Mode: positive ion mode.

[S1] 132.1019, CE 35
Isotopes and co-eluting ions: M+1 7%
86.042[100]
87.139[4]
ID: Ion formula probably C6H14NO2+. This scan alone may not settle the call. Much of the strong signal is not assigned to this ion. Elutes at 12.4 min.

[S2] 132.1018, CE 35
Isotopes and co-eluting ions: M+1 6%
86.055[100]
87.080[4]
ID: Ion formula probably C6H14NO2+. This scan alone may not settle the call. Much of the strong signal is not assigned to this ion. Elutes at 12.5 min.

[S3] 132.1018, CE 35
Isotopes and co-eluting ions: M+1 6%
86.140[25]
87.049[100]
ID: The ion is C6H14NO2+. This scan alone may not settle the call. Much of the strong signal is not assigned to this ion. Elutes at 12.5 min.

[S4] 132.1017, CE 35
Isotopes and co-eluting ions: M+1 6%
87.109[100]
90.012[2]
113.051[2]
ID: Ion formula probably C6H14NO2+. Much of the strong signal is not assigned to this ion. Elutes at 12.5 min.

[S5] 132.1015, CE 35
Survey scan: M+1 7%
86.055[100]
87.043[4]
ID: Ion formula probably C6H14NO2+. This scan alone may not settle the call. Much of the strong signal is not assigned to this ion. Elutes at 12.5 min.

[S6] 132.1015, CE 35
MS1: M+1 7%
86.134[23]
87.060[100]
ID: Ion formula probably C6H14NO2+. This scan alone may not settle the call. Much of the strong signal is not assigned to this ion. Elutes at 12.5 min.

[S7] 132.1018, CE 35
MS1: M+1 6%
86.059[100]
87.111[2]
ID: Ion formula probably C6H14NO2+. Elutes at 12.4 min.
Peak assignments: 86.059: C4H8NO+ (loss of C2H6O)

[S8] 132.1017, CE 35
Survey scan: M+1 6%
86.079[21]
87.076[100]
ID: The ion is C6H14NO2+. This scan alone may not settle the call. Much of the strong signal is not assigned to this ion. Elutes at 12.5 min.

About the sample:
Listed for the study as a whole: Physcomitrium patens, blank sample
Mass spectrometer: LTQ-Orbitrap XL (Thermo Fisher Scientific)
This injection: treatment: 34S treatment; tissue: gametophore; strain: Gransden
Dataset: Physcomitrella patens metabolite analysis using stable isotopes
